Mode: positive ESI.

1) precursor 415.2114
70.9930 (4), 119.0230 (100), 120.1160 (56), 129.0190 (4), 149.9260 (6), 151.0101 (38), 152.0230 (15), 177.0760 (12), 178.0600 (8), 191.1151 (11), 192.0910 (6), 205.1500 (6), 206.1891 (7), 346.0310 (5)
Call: Tentative composition C24H31O6+. A better scan would help confirm this. Much of the strong signal is not assigned to this ion. RT 22.1 min.

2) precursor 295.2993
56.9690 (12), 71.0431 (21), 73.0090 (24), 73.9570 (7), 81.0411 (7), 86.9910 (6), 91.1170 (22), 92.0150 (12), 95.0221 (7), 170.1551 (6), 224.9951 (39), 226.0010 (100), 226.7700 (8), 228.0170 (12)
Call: Tentative composition C20H39O+. A better scan would help confirm this. Much of the strong signal is not assigned to this ion. RT 22.0 min.

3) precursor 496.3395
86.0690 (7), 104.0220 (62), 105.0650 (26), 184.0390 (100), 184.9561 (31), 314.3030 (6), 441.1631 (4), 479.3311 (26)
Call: Composition C24H51NO7P+; not identified further. A better scan would help confirm this. RT 22.0 min.

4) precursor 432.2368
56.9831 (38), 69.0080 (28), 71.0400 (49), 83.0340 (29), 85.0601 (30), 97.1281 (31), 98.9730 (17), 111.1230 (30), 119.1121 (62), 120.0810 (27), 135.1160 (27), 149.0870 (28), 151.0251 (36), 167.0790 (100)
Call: No annotation. RT 22.0 min.

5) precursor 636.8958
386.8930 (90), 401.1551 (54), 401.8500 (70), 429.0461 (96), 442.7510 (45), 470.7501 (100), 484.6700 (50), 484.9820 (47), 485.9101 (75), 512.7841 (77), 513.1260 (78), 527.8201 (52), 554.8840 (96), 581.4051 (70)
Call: Likely inorganic or metal-containing ion. RT 22.1 min.

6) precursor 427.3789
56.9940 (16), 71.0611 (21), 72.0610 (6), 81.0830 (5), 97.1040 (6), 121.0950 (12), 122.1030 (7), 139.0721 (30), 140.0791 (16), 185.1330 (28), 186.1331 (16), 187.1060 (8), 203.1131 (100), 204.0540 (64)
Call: Composition C26H51O4+; not identified further. A better scan would help confirm this. Much of the strong signal is not assigned to this ion. RT 22.0 min.

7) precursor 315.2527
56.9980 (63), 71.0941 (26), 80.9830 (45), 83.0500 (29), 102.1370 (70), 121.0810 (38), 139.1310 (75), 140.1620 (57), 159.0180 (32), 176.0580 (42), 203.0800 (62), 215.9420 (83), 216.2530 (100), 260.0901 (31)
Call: Composition C18H35O4+; not identified further. A better scan would help confirm this. Much of the strong signal is not assigned to this ion. RT 22.1 min.

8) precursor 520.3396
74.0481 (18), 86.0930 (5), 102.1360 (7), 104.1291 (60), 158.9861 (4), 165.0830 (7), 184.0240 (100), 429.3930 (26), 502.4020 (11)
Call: Tentative composition C26H51NO7P+. RT 22.0 min.

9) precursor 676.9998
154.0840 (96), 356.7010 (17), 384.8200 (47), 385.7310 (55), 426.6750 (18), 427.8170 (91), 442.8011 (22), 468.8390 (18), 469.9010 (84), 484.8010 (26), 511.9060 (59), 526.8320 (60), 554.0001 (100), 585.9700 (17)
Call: Likely inorganic or metal-containing ion. RT 22.1 min.

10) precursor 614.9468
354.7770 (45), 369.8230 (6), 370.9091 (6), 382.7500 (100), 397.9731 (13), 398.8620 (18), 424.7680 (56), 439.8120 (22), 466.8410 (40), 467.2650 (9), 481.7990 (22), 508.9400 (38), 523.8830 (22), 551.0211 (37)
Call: Likely inorganic or metal-containing ion. RT 22.1 min.

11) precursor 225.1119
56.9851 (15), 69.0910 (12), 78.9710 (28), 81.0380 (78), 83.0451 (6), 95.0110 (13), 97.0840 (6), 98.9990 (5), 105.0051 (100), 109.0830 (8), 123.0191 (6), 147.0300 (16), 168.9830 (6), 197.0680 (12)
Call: Composition C12H17O4+; not identified further. A better scan would help confirm this. RT 22.1 min.

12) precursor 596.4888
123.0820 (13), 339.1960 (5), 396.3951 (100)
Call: Composition C35H66NO6+; not identified further. Likely class: Fatty Acyls. A better scan would help confirm this. RT 22.0 min.

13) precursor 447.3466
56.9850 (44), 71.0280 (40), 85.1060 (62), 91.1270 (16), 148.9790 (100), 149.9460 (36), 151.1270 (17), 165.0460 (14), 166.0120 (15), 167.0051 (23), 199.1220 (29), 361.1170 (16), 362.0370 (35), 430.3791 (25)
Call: Tentative composition C28H47O4+. Much of the strong signal is not assigned to this ion. RT 22.0 min.

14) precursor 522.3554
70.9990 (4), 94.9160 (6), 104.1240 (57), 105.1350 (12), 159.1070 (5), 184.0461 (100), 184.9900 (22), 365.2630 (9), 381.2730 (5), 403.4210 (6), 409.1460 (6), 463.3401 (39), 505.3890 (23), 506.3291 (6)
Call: Composition C26H53NO7P+; not identified further. A better scan would help confirm this. RT 22.0 min.

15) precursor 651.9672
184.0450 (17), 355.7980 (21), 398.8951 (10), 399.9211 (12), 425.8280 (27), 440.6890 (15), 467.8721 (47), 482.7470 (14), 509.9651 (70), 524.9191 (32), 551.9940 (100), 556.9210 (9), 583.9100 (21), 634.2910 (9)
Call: Likely inorganic or metal-containing ion. RT 22.1 min.

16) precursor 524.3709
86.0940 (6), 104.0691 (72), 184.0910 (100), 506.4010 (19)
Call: Composition C26H55NO7P+; not identified further. A better scan would help confirm this. Much of the strong signal is not assigned to this ion. RT 22.1 min.

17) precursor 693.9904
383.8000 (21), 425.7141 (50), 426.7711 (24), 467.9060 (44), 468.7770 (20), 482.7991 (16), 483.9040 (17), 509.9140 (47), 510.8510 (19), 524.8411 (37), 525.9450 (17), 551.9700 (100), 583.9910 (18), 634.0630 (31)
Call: Likely inorganic or metal-containing ion. RT 22.0 min.

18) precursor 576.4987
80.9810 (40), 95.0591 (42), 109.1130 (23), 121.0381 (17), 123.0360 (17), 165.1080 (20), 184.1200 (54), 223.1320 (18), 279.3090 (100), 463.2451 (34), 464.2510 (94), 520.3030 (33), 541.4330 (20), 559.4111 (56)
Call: Composition C36H66NO4+; not identified further. A better scan would help confirm this. Much of the strong signal is not assigned to this ion. RT 22.0 min.

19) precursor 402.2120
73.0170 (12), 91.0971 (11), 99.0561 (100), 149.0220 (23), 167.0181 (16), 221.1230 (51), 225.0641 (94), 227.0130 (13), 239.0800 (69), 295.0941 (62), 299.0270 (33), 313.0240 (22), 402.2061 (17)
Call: Likely siloxane background ion. A better scan would help confirm this. RT 22.1 min.

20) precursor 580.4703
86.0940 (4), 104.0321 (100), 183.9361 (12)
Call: Composition C31H67NO6P+; not identified further. A better scan would help confirm this. Much of the strong signal is not assigned to this ion. RT 22.0 min.

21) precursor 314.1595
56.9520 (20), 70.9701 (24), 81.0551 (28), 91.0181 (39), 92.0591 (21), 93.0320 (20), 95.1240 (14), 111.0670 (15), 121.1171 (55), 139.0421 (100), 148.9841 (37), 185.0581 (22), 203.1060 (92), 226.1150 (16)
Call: Tentative composition C15H24NO6+. RT 22.0 min.

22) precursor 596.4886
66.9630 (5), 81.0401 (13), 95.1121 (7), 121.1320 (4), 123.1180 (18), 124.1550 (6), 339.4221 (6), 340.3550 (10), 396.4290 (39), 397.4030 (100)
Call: Tentative composition C35H66NO6+. RT 22.0 min.
Fragment ions: 397.4030 C26H53O2+

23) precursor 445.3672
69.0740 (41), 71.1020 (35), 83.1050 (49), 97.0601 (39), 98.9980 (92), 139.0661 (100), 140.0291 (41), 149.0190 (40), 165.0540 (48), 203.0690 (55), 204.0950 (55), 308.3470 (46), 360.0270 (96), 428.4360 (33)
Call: Tentative composition C29H49O3+. Much of the strong signal is not assigned to this ion. RT 22.0 min.

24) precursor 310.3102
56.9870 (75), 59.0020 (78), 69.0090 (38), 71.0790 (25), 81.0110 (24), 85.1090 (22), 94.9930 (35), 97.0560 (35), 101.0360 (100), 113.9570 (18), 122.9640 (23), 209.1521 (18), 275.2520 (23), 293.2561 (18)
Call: Tentative composition C20H40NO+. Much of the strong signal is not assigned to this ion. RT 22.1 min.

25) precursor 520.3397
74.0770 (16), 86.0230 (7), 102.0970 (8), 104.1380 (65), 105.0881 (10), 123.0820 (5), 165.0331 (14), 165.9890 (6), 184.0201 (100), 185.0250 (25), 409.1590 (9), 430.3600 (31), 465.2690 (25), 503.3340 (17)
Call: Tentative composition C26H51NO7P+. A better scan would help confirm this. Much of the strong signal is not assigned to this ion. RT 22.1 min.

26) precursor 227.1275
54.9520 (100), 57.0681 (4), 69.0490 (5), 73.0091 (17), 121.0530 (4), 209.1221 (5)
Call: Composition C12H19O4+; not identified further. A better scan would help confirm this. Much of the strong signal is not assigned to this ion. RT 22.1 min.

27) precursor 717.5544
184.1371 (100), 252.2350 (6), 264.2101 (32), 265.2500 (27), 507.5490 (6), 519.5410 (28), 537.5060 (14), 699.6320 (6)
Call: Tentative composition C39H78N2O7P+. A better scan would help confirm this. RT 22.1 min.

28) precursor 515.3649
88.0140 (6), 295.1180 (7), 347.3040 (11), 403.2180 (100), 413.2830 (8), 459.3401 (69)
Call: Composition C32H52O3P+; not identified further. A better scan would help confirm this. RT 22.0 min.

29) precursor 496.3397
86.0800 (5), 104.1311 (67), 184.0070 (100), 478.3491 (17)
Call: Composition C24H51NO7P+; not identified further. RT 22.0 min.

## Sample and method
Sample origin: Homo sapiens
Instrument: Orbitrap Eclipse
Method: MS/MS in quadrupole linear ion trap
Material: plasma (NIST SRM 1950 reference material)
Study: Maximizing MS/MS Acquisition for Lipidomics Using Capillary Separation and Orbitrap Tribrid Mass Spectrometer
